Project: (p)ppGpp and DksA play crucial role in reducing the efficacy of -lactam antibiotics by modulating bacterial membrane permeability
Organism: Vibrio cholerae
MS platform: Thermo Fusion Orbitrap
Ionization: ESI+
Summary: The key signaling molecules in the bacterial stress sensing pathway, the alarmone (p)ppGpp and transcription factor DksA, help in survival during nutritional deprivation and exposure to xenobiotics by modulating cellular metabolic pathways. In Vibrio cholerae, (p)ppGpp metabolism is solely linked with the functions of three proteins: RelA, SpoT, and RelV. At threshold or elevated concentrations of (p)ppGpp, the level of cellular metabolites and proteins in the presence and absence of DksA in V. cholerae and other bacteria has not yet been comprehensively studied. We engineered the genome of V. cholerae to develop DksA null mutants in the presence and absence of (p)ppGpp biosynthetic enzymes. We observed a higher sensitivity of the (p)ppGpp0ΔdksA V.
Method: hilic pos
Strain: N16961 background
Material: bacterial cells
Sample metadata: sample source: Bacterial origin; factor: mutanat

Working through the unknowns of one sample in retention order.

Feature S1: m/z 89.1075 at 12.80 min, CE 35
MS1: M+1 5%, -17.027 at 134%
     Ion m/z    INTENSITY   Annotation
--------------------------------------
     56.0245        0.027
     56.9264        0.026
     72.0812        1.000 C4H10N+ loss of NH3
     75.9318        0.026
     85.8701        0.028
Annotation?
C4H13N2+; most likely C4H12N2 as [M+H]+. No structure assigned. Likely class: Organonitrogen compounds.
Chance of each structure for C4H12N2 [M+H]+: Putrescine, NCCCCN, p=16%; 1,1-Dimethylethylenediamine, CN(C)CCN, p=5%; N-Ethylethylenediamine, CCNCCN, p=5%; 3-aminopropyl(methanidyl)azanium, [CH2-][NH2+]CCCN, p=4%; not listed, p=70%

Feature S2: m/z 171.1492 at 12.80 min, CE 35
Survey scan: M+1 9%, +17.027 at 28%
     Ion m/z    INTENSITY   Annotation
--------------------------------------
     55.0545        0.428      C4H7+
     72.0448        1.000 C3H6NO+ loss of C6H13N
     83.0482        0.180
     89.0712        0.469 C3H9N2O+ loss of C6H10
    104.8973        0.161
    108.0057        0.166
    108.9770        0.174
    112.8961        0.219
    120.8584        0.163
    171.1498        0.433 C9H19N2O+ precursor
Best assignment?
[M+H]+ of C9H18N2O; best candidate, uncertain: 3-Cyclohexyl-1,1-dimethylurea, CN(C)C(=O)NC1CCCCC1. A better scan would help confirm this.
Chance of each structure for C9H18N2O [M+H]+: 3-Cyclohexyl-1,1-dimethylurea, CN(C)C(=O)NC1CCCCC1, p=56%; N,N,4,4,6-pentamethyl-5,6-dihydro-1,3-oxazin-2-amine, CC1CC(C)(C)N=C(N(C)C)O1, p=4%; not listed, p=40%

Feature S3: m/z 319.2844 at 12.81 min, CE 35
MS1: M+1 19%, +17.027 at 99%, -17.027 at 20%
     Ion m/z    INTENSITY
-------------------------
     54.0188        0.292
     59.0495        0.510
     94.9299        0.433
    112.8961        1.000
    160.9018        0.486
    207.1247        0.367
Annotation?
Best ion formula, uncertain: C18H39O4+. This ion alone may not settle the call. Much of the strong signal is not assigned to this ion.
